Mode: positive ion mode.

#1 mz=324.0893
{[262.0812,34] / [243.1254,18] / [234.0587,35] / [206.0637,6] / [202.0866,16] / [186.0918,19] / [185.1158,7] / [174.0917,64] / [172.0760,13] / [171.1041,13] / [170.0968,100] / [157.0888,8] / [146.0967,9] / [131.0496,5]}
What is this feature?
Reads as calcium adduct ion (CaC15H19NO3Na+). Estimated probability 0.51. tR 984 s.

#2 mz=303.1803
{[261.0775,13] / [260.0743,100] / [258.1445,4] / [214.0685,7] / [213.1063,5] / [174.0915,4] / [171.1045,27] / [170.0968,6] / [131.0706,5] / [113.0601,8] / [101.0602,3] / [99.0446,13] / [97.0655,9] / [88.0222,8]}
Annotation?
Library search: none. No confident formula. Small ions: 113.0601 C6H9O2+, 99.0446 C5H7O2+, 97.0655 C6H9O+. tR 984 s.

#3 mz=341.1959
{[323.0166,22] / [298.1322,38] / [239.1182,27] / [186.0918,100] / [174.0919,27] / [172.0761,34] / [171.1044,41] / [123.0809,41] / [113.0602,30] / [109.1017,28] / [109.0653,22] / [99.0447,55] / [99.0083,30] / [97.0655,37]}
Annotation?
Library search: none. No confident formula. Small ions: 123.0809 C8H11O+, 113.0602 C6H9O2+, 109.1017 C8H13+, 109.0653 C7H9O+, 99.0447 C5H7O2+, 99.0083 C4H3O3+, 97.0655 C6H9O+. tR 985 s.

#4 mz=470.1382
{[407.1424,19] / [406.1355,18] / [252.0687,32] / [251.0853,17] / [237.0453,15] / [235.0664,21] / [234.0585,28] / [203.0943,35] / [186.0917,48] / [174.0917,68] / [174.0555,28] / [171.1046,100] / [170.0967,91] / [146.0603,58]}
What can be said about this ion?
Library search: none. No confident formula. tR 985 s.

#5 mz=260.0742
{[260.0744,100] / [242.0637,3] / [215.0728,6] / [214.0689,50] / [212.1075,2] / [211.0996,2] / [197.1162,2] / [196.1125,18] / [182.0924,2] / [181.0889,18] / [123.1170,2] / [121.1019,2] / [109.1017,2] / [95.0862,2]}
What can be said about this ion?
Likely formula C14H13NO2S ([M+H]+, ion C14H14NO2S+). Estimated probability 0.81. tR 986 s.
Peaks: m/z 181.0889 C13H11N+•; m/z 196.1125 C14H14N+ loss of O2S; m/z 212.1075 C14H14NO+ loss of OS; m/z 214.0689 C13H12NS+ loss of CH2O2; m/z 242.0637 C14H12NOS+ loss of H2O; m/z 260.0744 C14H14NO2S+ precursor

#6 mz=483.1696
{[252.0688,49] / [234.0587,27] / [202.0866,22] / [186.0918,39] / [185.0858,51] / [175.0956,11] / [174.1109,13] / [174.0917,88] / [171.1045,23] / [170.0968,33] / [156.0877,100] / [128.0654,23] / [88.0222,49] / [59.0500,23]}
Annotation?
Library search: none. No confident formula. Small ions: 59.0500 C3H7O+. tR 986 s.

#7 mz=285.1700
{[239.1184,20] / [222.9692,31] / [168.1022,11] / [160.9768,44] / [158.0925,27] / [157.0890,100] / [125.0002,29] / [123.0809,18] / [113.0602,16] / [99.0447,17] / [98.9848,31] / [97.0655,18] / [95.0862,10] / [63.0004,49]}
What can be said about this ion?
The ion is C15H25O5+. Another ion of the same compound would help confirm this. Some main peaks are unassigned, so the spectrum may be mixed. tR 986 s.

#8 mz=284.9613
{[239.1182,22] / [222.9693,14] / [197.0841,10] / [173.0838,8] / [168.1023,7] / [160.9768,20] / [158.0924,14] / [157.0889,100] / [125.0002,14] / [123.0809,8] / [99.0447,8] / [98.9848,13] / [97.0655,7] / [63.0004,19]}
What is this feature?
Ion formula probably C6H13Cl3O4P+. tR 986 s.

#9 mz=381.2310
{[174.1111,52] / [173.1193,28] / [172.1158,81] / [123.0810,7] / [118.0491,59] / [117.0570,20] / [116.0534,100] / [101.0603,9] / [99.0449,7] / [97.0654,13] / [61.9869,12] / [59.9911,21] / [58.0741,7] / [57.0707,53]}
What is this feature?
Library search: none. No confident formula. Small ions: 123.0810 C8H11O+, 101.0603 C5H9O2+, 99.0449 C5H7O2+, 97.0654 C6H9O+, 57.0707 C4H9+. tR 986 s.

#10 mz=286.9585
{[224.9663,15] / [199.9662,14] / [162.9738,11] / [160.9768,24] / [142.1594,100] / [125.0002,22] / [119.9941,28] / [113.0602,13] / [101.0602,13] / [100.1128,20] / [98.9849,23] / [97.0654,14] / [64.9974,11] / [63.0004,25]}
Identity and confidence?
Ion formula probably C6H13Cl3O4P+. The selected precursor is its M+2 isotope peak. tR 986 s.

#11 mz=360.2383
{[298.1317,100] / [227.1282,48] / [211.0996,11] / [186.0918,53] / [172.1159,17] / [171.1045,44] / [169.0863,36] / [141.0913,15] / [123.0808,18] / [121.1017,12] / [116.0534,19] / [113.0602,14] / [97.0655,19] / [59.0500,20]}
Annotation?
The ion is C18H34NO6+. Estimated probability 0.90. tR 987 s.
Peaks: m/z 59.0500 C3H7O+; m/z 97.0655 C6H9O+; m/z 113.0602 C6H9O2+; m/z 121.1017 C9H13+; m/z 123.0808 C8H11O+; m/z 141.0913 C8H13O2+; m/z 169.0863 C9H13O3+ loss of C9H21NO3; m/z 186.0918 C12H12NO+ loss of C6H22O5; m/z 227.1282 C12H19O4+ loss of C6H15NO2

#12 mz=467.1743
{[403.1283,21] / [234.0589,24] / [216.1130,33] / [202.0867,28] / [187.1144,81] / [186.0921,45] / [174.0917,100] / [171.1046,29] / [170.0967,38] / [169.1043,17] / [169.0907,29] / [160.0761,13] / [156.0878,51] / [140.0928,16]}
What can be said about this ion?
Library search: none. No confident formula. tR 988 s.

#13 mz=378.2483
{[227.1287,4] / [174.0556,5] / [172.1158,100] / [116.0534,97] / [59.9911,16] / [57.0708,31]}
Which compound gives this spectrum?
Ion formula probably C18H36NO7+. Another ion of the same compound would help confirm this. Some main peaks are unassigned, so the spectrum may be mixed. tR 988 s.

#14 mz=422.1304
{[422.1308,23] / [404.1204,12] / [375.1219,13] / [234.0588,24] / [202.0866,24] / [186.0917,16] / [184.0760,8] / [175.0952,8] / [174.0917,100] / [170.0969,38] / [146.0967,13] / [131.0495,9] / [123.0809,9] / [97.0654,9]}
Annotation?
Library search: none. Candidate ion formulas, none certain: C20H25ClN3O3S+ 0.14. Neutral losses: H2O to 404.1204. Small ions: 146.0967 C10H12N+, 123.0809 C8H11O+, 97.0654 C6H9O+. tR 989 s.

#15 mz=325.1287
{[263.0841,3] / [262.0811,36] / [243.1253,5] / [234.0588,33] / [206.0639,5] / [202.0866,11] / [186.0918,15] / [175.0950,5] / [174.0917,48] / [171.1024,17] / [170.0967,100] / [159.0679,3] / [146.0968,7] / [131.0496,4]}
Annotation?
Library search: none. No confident formula. Small ions: 146.0968 C10H12N+. tR 989 s.

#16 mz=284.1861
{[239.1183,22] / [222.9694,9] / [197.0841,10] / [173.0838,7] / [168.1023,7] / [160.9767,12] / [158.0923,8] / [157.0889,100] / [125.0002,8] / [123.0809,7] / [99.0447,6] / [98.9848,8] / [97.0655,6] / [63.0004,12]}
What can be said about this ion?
Ion formula probably C15H26NO4+. Some main peaks are unassigned, so the spectrum may be mixed. tR 989 s.

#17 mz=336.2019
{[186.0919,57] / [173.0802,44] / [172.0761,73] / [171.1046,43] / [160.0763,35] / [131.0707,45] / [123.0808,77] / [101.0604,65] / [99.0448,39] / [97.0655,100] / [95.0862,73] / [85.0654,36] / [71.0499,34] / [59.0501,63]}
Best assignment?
The ion is C15H30NO7+. A better scan would help confirm this. Estimated probability 0.91. tR 990 s.
Peaks: m/z 59.0501 C3H7O+; m/z 71.0499 C4H7O+; m/z 85.0654 C5H9O+; m/z 95.0862 C7H11+; m/z 97.0655 C6H9O+; m/z 99.0448 C5H7O2+; m/z 101.0604 C5H9O2+; m/z 123.0808 C8H11O+; m/z 131.0707 C6H11O3+; m/z 160.0763 C10H10NO+ loss of C5H20O6; m/z 172.0761 C11H10NO+ loss of C4H20O6

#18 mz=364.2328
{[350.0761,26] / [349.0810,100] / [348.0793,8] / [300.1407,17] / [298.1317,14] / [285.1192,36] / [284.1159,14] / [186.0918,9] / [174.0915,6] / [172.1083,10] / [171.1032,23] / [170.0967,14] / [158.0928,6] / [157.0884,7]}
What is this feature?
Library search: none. No confident formula. Small ions: 158.0928 C6H12N3O2+. tR 990 s.

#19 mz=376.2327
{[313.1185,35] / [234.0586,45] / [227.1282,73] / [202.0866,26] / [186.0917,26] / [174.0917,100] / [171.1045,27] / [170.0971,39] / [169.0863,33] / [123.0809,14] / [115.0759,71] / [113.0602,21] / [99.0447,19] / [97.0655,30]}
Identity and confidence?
Ion formula probably C18H34NO7+. Estimated probability 0.83. tR 990 s.
Peaks: m/z 97.0655 C6H9O+; m/z 99.0447 C5H7O2+; m/z 113.0602 C6H9O2+; m/z 115.0759 C6H11O2+; m/z 123.0809 C8H11O+; m/z 169.0863 C9H13O3+; m/z 186.0917 C12H12NO+ loss of C6H22O6; m/z 202.0866 C12H12NO2+ loss of C6H22O5; m/z 227.1282 C12H19O4+ loss of C6H15NO3

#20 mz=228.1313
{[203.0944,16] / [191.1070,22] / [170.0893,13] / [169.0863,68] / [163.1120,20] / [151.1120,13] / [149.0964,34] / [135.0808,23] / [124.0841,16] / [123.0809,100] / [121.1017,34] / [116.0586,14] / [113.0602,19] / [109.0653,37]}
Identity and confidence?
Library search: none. No confident formula. tR 990 s.

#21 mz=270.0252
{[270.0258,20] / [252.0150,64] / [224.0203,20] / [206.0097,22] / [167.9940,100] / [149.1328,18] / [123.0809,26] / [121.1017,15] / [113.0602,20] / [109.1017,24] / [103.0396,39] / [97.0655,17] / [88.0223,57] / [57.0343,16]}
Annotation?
Ion formula probably C11H12NO3S2+. Estimated probability 0.54. tR 991 s.
Chance of each structure for C11H11NO3S2 [M+H]+: O=C(CSC1=NCCS1)c1ccc(O)c(O)c1 0.10; something else 0.90
Peaks: m/z 57.0343 C3H5O+; m/z 88.0223 C3H6NS+ loss of C8H6O3S; m/z 97.0655 C6H9O+ loss of C5H3NO2S2; m/z 103.0396 C4H7O3+ loss of C7H5NS2; m/z 113.0602 C6H9O2+ loss of C5H3NOS2; m/z 123.0809 C8H11O+ loss of C3HNO2S2; m/z 167.9940 C7H6NS2+ loss of C4H6O3; m/z 206.0097 C10H8NS2+ loss of CH2O2 + H2O; m/z 224.0203 C10H10NOS2+ loss of CH2O2; m/z 252.0150 C11H10NO2S2+ loss of H2O; m/z 270.0258 C11H12NO3S2+ precursor

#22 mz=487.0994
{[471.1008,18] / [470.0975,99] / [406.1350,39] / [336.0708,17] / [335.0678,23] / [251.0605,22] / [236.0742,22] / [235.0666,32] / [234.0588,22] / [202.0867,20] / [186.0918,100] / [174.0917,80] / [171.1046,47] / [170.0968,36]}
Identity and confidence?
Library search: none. No confident formula. tR 991 s.

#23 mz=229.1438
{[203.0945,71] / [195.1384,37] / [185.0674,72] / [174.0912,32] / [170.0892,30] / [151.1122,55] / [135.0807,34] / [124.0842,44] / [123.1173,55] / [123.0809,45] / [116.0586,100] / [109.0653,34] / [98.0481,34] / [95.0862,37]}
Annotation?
Ion formula probably C12H21O4+. Estimated probability 0.73. tR 991 s.
Peaks: m/z 95.0862 C7H11+ loss of C5H10O4; m/z 109.0653 C7H9O+ loss of C5H12O3; m/z 123.0809 C8H11O+ loss of C4H10O3; m/z 123.1173 C9H15+ loss of C3H6O4; m/z 135.0807 C9H11O+ loss of C3H10O3; m/z 151.1122 C10H15O+ loss of C2H6O3

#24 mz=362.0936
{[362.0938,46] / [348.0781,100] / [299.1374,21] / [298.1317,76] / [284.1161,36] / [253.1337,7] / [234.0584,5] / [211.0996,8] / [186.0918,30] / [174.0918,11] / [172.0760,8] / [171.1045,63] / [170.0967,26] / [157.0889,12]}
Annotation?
Ion formula probably C15H16N5O4S+. Estimated probability 0.55. tR 992 s.
Chance of each structure for C15H15N5O4S [M+H]+: CN(C)c1cccc2c(S(=O)(=O)Nc3n[nH]c(C(=O)O)n3)cccc12 (in silico) 0.10; something else 0.90
Peaks: m/z 157.0889 C11H11N+•; m/z 172.0760 C11H10NO+ loss of C4H6N4O3S; m/z 186.0918 C12H12NO+ loss of C3H4N4O3S; m/z 211.0996 C12H11N4+ loss of C3H5NO4S; m/z 284.1161 C14H14N5O2+ loss of CH2O2S; m/z 298.1317 C15H16N5O2+ loss of O2S; m/z 348.0781 C14H14N5O4S+ loss of CH2; m/z 362.0938 C15H16N5O4S+ precursor

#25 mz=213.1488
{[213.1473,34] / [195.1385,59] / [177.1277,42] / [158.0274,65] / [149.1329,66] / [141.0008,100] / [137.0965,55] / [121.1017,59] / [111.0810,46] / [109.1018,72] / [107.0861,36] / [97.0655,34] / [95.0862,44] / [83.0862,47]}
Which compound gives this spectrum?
Likely formula C12H20O3 ([M+H]+, ion C12H21O3+). Estimated probability 0.92. tR 992 s.
Peaks: m/z 83.0862 C6H11+ loss of C6H10O3; m/z 95.0862 C7H11+ loss of C5H10O3; m/z 97.0655 C6H9O+ loss of C6H12O2; m/z 107.0861 C8H11+ loss of C4H10O3; m/z 109.1018 C8H13+ loss of C4H8O3; m/z 111.0810 C7H11O+ loss of C5H10O2; m/z 121.1017 C9H13+ loss of C3H8O3; m/z 137.0965 C9H13O+ loss of C3H8O2; m/z 149.1329 C11H17+ loss of CH2O2 + H2O; m/z 177.1277 C12H17O+ loss of 2 H2O; m/z 195.1385 C12H19O2+ loss of H2O; m/z 213.1473 C12H21O3+ precursor

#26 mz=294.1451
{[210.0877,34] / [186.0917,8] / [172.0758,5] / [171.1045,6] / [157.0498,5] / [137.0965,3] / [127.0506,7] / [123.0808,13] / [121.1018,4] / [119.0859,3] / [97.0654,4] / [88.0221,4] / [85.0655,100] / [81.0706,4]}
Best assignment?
Ion formula probably C14H20N3O4+. Estimated probability 0.62. tR 992 s.
Peaks: m/z 81.0706 C6H9+; m/z 85.0655 C5H9O+; m/z 123.0808 C8H11O+ loss of C6H9N3O3; m/z 127.0506 C5H7N2O2+ loss of C9H13NO2; m/z 157.0498 C7H9O4+ loss of C7H11N3; m/z 172.0758 C11H10NO+ loss of C3H10N2O3; m/z 186.0917 C12H12NO+ loss of C2H8N2O3; m/z 210.0877 C9H12N3O3+ loss of C5H8O

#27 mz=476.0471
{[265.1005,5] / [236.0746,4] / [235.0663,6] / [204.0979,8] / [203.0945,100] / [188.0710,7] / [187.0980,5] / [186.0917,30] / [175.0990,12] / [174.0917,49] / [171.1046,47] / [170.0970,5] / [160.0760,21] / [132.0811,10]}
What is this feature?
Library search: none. No confident formula. Small ions: 132.0811 C9H10N+. tR 992 s.

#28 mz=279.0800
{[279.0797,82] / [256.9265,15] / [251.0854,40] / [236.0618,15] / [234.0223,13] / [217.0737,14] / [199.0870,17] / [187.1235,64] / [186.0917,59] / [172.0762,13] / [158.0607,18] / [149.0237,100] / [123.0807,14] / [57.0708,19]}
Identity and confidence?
Ion formula probably C13H15N2O3S+. Estimated probability 0.54. tR 992 s.
Peaks: m/z 57.0708 C4H9+; m/z 123.0807 C8H11O+ loss of C5H4N2O2S; m/z 149.0237 C8H5O3+ loss of C5H10N2S; m/z 158.0607 C10H8NO+ loss of C3H7NO2S; m/z 172.0762 C11H10NO+ loss of C2H5NO2S; m/z 186.0917 C12H12NO+ loss of CH3NO2S; m/z 187.1235 C12H15N2+ loss of CO3S; m/z 199.0870 C12H11N2O+ loss of CH4O2S; m/z 217.0737 C12H11NO3+•; m/z 234.0223 C11H8NO3S+ loss of C2H7N; m/z 236.0618 C11H12N2O2S+•; m/z 251.0854 C12H15N2O2S+ loss of CO; m/z 279.0797 C13H15N2O3S+ precursor

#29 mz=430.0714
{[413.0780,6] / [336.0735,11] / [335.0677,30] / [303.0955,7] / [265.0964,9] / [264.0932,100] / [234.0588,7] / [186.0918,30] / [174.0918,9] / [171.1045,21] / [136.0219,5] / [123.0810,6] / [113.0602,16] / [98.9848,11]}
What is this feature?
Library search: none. No confident formula. Small ions: 123.0810 C8H11O+, 113.0602 C6H9O2+. tR 993 s.

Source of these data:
Source given for the study: environmental samples
Material: fracking fluid
Method: amino acid targeted analysis
Study: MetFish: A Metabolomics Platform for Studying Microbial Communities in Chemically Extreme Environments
Keywords: metabolomics, high-salt samples, microbial communities
Repository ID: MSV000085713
